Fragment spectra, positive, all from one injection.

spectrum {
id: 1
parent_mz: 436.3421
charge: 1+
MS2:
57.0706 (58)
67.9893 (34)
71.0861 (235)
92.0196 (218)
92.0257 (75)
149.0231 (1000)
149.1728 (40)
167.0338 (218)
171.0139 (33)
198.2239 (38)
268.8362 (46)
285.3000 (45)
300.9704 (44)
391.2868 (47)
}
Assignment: Likely formula C26H42O4 ([M+NH4]+, ion C26H46NO4+). Likely class: Benzene and substituted derivatives. Retention time: 22.0 min.
Ranked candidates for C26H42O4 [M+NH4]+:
  Dinonyl phthalate, CCCCCCCCCOC(=O)c1ccccc1C(=O)OCCCCCCCCC, p=0.11
  Octyl decyl phthalate, CCCCCCCCCCOC(=O)c1ccccc1C(=O)OCCCCCCCC, p=0.05
  1-O-heptyl 2-O-undecyl benzene-1,2-dicarboxylate, CCCCCCCCCCCOC(=O)c1ccccc1C(=O)OCCCCCCC, p=0.04
  bis(2-ethylheptyl) benzene-1,2-dicarboxylate, CCCCCC(CC)COC(=O)c1ccccc1C(=O)OCC(CC)CCCCC, p=0.03
  none of these, p=0.77
Peak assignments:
  m/z 167.0338 C8H7O4+
  m/z 149.0231 C8H5O3+
  m/z 71.0861 C5H11+
  m/z 57.0706 C4H9+

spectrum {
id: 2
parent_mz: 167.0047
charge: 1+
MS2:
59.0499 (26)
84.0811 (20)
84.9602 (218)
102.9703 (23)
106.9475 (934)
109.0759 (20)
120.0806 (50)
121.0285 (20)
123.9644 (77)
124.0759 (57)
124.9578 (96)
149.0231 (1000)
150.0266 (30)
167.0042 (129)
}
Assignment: Likely calcium adduct ion: CaC3H11O3S+. Retention time: 21.5 min.

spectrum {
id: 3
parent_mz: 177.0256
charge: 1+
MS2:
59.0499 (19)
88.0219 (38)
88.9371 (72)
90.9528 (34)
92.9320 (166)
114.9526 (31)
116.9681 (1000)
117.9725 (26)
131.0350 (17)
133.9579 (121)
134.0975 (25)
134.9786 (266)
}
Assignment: Likely inorganic or metal-containing ion. Retention time: 22.0 min.

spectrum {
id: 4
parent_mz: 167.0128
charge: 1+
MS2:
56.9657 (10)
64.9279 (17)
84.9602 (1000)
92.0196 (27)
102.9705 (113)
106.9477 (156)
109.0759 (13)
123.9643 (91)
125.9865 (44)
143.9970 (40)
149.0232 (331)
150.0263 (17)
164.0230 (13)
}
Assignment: Likely inorganic or metal-containing ion. Retention time: 22.1 min.

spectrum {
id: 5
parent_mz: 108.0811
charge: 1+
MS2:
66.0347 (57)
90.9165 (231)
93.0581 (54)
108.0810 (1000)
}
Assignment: The ion is C7H10N+. A better scan would help confirm this. Retention time: 22.2 min.

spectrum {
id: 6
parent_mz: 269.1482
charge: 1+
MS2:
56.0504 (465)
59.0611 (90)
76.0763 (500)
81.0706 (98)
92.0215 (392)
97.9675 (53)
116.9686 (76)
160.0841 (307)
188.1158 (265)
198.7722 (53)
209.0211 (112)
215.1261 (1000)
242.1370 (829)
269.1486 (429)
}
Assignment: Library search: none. Formula: undetermined. By mass alone: 81.0706 C6H9+, 76.0763 C3H10NO+. Retention time: 21.6 min.

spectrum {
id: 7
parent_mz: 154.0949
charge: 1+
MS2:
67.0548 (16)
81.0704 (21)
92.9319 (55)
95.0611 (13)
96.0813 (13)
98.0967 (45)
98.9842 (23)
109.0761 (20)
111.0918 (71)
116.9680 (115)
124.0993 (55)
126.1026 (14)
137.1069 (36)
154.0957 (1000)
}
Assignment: The ion is C5H13N3NaO+. Another ion of the same compound would help confirm this. Retention time: 21.7 min.

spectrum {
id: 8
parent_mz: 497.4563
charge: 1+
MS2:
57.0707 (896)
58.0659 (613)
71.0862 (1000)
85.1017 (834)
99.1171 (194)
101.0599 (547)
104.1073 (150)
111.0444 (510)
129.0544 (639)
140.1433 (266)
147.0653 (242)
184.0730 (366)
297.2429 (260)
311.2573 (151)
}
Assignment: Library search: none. Formula: undetermined. By mass alone: 140.1433 C9H18N+, 129.0544 C6H9O3+, 111.0444 C6H7O2+, 104.1073 C5H14NO+, 101.0599 C5H9O2+, 99.1171 C7H15+, 85.1017 C6H13+, 71.0862 C5H11+. Retention time: 21.5 min.

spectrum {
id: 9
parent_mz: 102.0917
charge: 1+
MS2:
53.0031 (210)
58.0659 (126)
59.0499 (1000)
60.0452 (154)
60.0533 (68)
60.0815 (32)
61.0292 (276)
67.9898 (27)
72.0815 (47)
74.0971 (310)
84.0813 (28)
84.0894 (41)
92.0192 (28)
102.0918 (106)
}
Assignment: Best ion formula, uncertain: C5H12NO+. Retention time: 21.8 min.
Peak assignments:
  m/z 102.0918 C5H12NO+ precursor
  m/z 74.0971 C4H12N+ (loss of CO)
  m/z 72.0815 C4H10N+ (loss of CH2O)
  m/z 60.0452 C2H6NO+ (loss of C3H6)
  m/z 59.0499 C3H7O+ (loss of C2H5N)
  m/z 58.0659 C3H8N+ (loss of C2H4O)

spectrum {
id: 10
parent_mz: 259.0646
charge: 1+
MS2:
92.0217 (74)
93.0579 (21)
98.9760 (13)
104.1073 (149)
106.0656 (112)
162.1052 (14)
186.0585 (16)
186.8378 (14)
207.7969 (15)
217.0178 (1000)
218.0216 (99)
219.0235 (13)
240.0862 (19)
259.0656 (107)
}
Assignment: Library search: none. Ranked ion formulas (unconfirmed): C12H11N4OS+ 0.41. Losses from the precursor: C3H6 to 217.0178. By mass alone: 106.0656 C7H8N+. Retention time: 21.5 min.

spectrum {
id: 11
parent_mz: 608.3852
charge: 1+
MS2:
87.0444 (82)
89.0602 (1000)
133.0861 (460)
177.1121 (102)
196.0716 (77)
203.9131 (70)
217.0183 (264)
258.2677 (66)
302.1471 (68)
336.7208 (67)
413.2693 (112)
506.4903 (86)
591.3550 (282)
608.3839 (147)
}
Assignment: Likely HO-PEG13-OH, OCCOCCOCCOCCOCCOCCOCCOCCOCCOCCOCCOCCOCCO or a close isomer (C26H54O14, [M+NH4]+). Likely class: Organooxygen compounds. Retention time: 21.7 min.
Ranked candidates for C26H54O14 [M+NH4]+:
  HO-PEG13-OH, OCCOCCOCCOCCOCCOCCOCCOCCOCCOCCOCCOCCOCCO, p=0.35
  none of these, p=0.65
Peak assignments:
  m/z 608.3839 C26H58NO14+ precursor
  m/z 177.1121 C8H17O4+
  m/z 133.0861 C6H13O3+
  m/z 89.0602 C4H9O2+
  m/z 87.0444 C4H7O2+

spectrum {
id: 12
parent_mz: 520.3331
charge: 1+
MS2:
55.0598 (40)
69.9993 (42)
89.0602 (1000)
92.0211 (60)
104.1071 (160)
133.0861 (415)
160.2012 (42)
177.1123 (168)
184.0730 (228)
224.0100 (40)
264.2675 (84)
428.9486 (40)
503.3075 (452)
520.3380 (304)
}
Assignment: Likely undecaethylene glycol, OCCOCCOCCOCCOCCOCCOCCOCCOCCOCCOCCO or a close isomer (C22H46O12, [M+NH4]+). Likely class: Organooxygen compounds. Retention time: 22.1 min.
Ranked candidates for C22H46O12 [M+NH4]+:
  undecaethylene glycol, OCCOCCOCCOCCOCCOCCOCCOCCOCCOCCOCCO, p=0.30
  none of these, p=0.70
Peak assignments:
  m/z 520.3380 C22H50NO12+ precursor
  m/z 503.3075 C22H47O12+ (loss of NH3)
  m/z 184.0730 C9H12O4+•
  m/z 177.1123 C8H17O4+
  m/z 133.0861 C6H13O3+
  m/z 89.0602 C4H9O2+

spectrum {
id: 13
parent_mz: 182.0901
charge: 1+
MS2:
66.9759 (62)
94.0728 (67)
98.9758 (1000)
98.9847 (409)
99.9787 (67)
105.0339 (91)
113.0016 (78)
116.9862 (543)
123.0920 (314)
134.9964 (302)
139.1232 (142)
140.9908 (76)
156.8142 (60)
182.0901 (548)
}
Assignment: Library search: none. Formula: undetermined. Retention time: 21.9 min.

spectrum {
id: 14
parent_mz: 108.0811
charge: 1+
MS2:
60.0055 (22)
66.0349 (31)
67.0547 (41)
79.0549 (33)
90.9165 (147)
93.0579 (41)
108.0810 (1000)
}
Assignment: Likely formula C7H9N ([M+H]+, ion C7H10N+). Retention time: 21.5 min.

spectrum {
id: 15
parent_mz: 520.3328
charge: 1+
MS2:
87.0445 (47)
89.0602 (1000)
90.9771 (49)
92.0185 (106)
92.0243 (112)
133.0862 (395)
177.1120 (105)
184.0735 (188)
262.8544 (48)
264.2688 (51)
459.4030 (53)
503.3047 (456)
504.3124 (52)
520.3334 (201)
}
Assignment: Tentatively undecaethylene glycol, OCCOCCOCCOCCOCCOCCOCCOCCOCCOCCOCCO (C22H46O12, [M+NH4]+). Likely class: Organooxygen compounds. A better scan would help confirm this. Retention time: 21.7 min.
Ranked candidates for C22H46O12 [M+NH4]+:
  undecaethylene glycol, OCCOCCOCCOCCOCCOCCOCCOCCOCCOCCOCCO, p=0.55
  none of these, p=0.45
Peak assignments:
  m/z 520.3334 C22H50NO12+ precursor
  m/z 264.2688 C18H34N+
  m/z 184.0735 C9H12O4+•
  m/z 177.1120 C8H17O4+
  m/z 133.0862 C6H13O3+
  m/z 89.0602 C4H9O2+
  m/z 87.0445 C4H7O2+

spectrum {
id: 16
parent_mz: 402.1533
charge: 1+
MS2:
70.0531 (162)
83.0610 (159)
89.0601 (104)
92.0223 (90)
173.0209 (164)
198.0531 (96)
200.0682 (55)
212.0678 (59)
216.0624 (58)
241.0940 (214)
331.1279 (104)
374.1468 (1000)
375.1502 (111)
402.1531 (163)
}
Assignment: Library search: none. Formula: undetermined. By mass alone: 89.0601 C4H9O2+, 83.0610 C4H7N2+. Retention time: 21.7 min.

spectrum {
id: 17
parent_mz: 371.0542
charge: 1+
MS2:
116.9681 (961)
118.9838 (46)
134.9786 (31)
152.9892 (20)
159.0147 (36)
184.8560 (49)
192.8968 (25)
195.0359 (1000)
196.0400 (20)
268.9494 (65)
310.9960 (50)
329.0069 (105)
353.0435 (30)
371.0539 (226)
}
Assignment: Likely metal adduct ion. Retention time: 21.9 min.

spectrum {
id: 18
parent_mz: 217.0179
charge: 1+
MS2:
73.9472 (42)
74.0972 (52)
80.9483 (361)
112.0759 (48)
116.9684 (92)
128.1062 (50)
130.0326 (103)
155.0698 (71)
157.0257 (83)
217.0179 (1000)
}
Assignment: Likely inorganic or metal-containing ion. A better scan would help confirm this. Retention time: 22.0 min.

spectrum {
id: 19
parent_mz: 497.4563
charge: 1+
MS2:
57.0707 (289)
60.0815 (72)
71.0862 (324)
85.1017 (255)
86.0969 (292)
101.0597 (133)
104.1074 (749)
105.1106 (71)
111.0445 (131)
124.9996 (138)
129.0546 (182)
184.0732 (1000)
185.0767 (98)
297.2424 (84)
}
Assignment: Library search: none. Formula: undetermined. By mass alone: 129.0546 C6H9O3+, 111.0445 C6H7O2+, 104.1074 C5H14NO+, 101.0597 C5H9O2+, 86.0969 C5H12N+, 85.1017 C6H13+, 71.0862 C5H11+, 60.0815 C3H10N+. Possible markers: 104.1074 (choline). Retention time: 22.1 min.

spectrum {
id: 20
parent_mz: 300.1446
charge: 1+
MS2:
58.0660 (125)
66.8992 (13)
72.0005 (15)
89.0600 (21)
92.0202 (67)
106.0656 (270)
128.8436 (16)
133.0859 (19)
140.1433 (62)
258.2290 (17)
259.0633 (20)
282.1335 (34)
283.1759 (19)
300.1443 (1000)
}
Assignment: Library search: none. Formula: undetermined. By mass alone: 140.1433 C9H18N+, 133.0859 C6H13O3+, 106.0656 C7H8N+, 89.0600 C4H9O2+. Retention time: 22.2 min.

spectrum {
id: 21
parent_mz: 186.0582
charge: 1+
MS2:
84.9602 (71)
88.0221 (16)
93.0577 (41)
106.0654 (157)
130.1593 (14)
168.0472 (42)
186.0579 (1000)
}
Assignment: Best ion formula, uncertain: C8H12NO2S+. Retention time: 22.0 min.
Peak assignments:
  m/z 186.0579 C8H12NO2S+ precursor
  m/z 168.0472 C8H10NOS+ (loss of H2O)
  m/z 106.0654 C7H8N+ (loss of CH4O2S)
  m/z 93.0577 C6H7N+•
  m/z 88.0221 C3H6NS+ (loss of C5H6O2)

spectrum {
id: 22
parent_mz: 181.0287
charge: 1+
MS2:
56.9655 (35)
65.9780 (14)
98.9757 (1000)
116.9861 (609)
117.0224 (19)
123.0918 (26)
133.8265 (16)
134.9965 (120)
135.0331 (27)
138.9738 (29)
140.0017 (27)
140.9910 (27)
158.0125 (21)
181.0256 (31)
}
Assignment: Likely inorganic or metal-containing ion. Retention time: 22.1 min.

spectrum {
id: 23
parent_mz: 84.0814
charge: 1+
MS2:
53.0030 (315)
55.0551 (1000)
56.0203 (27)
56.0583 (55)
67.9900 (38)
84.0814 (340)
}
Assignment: Best ion formula, uncertain: C5H10N+. Retention time: 21.5 min.
Peak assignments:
  m/z 84.0814 C5H10N+ precursor
  m/z 55.0551 C4H7+ (loss of CH3N)

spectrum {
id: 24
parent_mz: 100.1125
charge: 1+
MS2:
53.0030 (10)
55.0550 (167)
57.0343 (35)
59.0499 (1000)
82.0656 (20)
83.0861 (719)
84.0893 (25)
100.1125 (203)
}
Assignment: The ion is C6H14N+. Retention time: 21.5 min.

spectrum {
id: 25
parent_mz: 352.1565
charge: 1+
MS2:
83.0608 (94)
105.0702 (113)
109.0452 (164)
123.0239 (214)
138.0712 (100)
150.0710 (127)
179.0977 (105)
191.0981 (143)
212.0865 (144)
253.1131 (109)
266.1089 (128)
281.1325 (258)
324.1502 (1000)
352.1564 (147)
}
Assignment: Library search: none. Formula: undetermined. By mass alone: 105.0702 C8H9+, 83.0608 C4H7N2+. Retention time: 21.5 min.

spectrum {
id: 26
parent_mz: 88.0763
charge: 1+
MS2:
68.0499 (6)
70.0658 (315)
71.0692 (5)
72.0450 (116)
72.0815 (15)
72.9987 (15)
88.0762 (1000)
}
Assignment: Likely formula C4H9NO ([M+H]+, ion C4H10NO+). Retention time: 22.0 min.
Peak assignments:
  m/z 88.0762 C4H10NO+ precursor
  m/z 72.0450 C3H6NO+ (loss of CH4)
  m/z 70.0658 C4H8N+ (loss of H2O)

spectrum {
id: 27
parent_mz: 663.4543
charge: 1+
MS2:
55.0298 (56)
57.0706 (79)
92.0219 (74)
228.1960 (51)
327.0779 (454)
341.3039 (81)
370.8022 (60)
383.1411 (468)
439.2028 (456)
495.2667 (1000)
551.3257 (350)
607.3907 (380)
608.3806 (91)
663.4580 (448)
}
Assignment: Likely Tris(2,4-di-tert-butylphenyl)phosphate, CC(C)(C)c1ccc(OP(=O)(Oc2ccc(C(C)(C)C)cc2C(C)(C)C)Oc2ccc(C(C)(C)C)cc2C(C)(C)C)c(C(C)(C)C)c1 or a close isomer (C42H63O4P, [M+H]+). Likely class: Organic phosphoric acids and derivatives. Retention time: 21.9 min.
Ranked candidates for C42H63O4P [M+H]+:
  Tris(2,4-di-tert-butylphenyl)phosphate, CC(C)(C)c1ccc(OP(=O)(Oc2ccc(C(C)(C)C)cc2C(C)(C)C)Oc2ccc(C(C)(C)C)cc2C(C)(C)C)c(C(C)(C)C)c1, p=0.47
  tris(3,5-ditert-butylphenyl) phosphate, CC(C)(C)c1cc(OP(=O)(Oc2cc(C(C)(C)C)cc(C(C)(C)C)c2)Oc2cc(C(C)(C)C)cc(C(C)(C)C)c2)cc(C(C)(C)C)c1, p=0.05
  tris[2-(2,4,4-trimethylpentan-2-yl)phenyl] phosphate, CC(C)(C)CC(C)(C)c1ccccc1OP(=O)(Oc1ccccc1C(C)(C)CC(C)(C)C)Oc1ccccc1C(C)(C)CC(C)(C)C, p=0.05
  none of these, p=0.43
Peak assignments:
  m/z 663.4580 C42H64O4P+ precursor
  m/z 607.3907 C38H56O4P+ (loss of C4H8)
  m/z 495.2667 C30H40O4P+
  m/z 383.1411 C22H24O4P+
  m/z 327.0779 C18H16O4P+
  m/z 57.0706 C4H9+

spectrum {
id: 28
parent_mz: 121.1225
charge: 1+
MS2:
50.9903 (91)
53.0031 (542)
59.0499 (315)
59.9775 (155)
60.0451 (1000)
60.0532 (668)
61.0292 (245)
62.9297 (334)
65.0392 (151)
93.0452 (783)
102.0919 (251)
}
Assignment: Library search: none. Formula: undetermined. Retention time: 22.1 min.

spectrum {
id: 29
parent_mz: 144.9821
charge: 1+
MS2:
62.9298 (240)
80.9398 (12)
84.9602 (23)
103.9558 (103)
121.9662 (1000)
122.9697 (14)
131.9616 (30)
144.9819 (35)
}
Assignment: Likely inorganic or metal-containing ion. Retention time: 22.1 min.

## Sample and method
Source: Homo sapiens
MS platform: Q-Exactive MS
Study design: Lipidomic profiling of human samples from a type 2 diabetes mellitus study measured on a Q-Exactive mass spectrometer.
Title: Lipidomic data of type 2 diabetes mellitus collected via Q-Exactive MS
Tags: metabolomics
